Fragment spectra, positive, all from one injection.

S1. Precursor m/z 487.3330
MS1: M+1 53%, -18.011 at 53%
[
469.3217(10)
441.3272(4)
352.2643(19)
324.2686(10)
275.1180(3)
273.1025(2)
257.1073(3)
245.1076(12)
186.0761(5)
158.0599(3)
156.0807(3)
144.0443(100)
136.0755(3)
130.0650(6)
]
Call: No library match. Formula candidates: C32H43N2O2+ 0.74. The first would be C32H42N2O2 as [M+H]+. If C32H43N2O2+: main product ions: 469.3217 C32H41N2O+, 441.3272 C31H41N2+, 352.2643 C24H34NO+, 324.2686 C23H34N+, 245.1076 C17H13N2+, 144.0443 C9H6NO+, 130.0650 C9H8N+. Precursor loses H2O to 469.3217. Retention time: 2.8 min. Energy setting: 35.

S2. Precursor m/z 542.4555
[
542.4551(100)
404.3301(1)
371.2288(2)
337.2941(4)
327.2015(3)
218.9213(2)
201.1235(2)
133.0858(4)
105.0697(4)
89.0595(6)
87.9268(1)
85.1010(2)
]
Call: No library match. No confident formula. Low-mass fragments fit 105.0697 C8H9+, 89.0595 C4H9O2+, 85.1010 C6H13+. Commonly read as 89.0595 (polyethylene glycol unit), though other structures fit. Retention time: 2.8 min. Energy setting: 35.

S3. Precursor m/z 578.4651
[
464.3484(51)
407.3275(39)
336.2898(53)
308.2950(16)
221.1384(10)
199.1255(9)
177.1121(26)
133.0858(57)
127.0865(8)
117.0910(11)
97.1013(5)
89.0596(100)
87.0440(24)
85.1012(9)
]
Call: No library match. No confident formula. Low-mass fragments fit 127.0865 C6H11N2O+, 117.0910 C6H13O2+, 97.1013 C7H13+, 89.0596 C4H9O2+, 87.0440 C4H7O2+, 85.1012 C6H13+. Commonly read as 89.0596 (polyethylene glycol unit), though other structures fit. The spectrum may be mixed. Retention time: 2.8 min. Energy setting: 35.

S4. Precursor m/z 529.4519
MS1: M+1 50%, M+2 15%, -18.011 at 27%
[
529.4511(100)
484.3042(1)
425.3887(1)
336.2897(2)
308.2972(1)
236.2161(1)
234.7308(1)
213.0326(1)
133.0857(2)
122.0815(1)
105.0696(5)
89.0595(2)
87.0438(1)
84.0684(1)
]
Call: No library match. No confident formula. Low-mass fragments fit 122.0815 C4H12NO3+, 105.0696 C8H9+, 89.0595 C4H9O2+, 87.0438 C4H7O2+. Commonly read as 89.0595 (polyethylene glycol unit), though other structures fit. Retention time: 2.8 min. Energy setting: 35.

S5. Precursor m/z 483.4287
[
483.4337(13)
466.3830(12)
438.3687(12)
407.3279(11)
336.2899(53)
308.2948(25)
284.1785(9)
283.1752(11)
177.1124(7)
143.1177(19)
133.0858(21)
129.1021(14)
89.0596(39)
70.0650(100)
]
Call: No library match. No confident formula. Low-mass fragments fit 143.1177 C7H15N2O+, 129.1021 C6H13N2O+, 89.0596 C4H9O2+, 70.0650 C4H8N+. Commonly read as 89.0596 (polyethylene glycol unit), 70.0650 (proline immonium), though other structures fit. The spectrum may be mixed. Retention time: 2.8 min. Energy setting: 35.

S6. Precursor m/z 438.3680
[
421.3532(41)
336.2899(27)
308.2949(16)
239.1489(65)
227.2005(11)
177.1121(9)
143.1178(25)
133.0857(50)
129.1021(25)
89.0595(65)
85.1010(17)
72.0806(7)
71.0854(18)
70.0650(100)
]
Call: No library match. No confident formula. Low-mass fragments fit 143.1178 C7H15N2O+, 129.1021 C6H13N2O+, 89.0595 C4H9O2+, 85.1010 C6H13+, 72.0806 C4H10N+, 71.0854 C5H11+, 70.0650 C4H8N+. Commonly read as 89.0595 (polyethylene glycol unit), 70.0650 (proline immonium), though other structures fit. The spectrum may be mixed. Retention time: 2.8 min. Energy setting: 35.

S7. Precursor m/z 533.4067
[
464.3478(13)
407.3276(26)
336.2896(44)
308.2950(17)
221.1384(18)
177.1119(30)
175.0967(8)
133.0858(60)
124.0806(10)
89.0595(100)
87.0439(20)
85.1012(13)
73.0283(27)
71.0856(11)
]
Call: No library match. No confident formula. Low-mass fragments fit 89.0595 C4H9O2+, 87.0439 C4H7O2+, 85.1012 C6H13+, 73.0283 C3H5O2+, 71.0856 C5H11+. Commonly read as 89.0595 (polyethylene glycol unit), though other structures fit. The spectrum may be mixed. Retention time: 2.8 min. Energy setting: 35.

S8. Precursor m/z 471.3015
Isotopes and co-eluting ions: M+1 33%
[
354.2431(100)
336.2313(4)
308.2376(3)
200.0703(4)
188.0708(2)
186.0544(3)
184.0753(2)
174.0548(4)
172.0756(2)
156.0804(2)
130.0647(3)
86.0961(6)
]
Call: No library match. Formula candidates: C31H39N2O2+ 0.31. Low-mass fragments fit 86.0961 C5H12N+. Retention time: 2.9 min. Energy setting: 35.

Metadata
Organism: Homo sapiens
Acquired on: Obitrap ID-X Tribrid
Run details: clinical group: deceased body donor; material: tibial bone; decomposition stage: Skeletonised; method: reversed-phase C18, positive ESI, lipidomics; time: 834 days post-mortem
Title: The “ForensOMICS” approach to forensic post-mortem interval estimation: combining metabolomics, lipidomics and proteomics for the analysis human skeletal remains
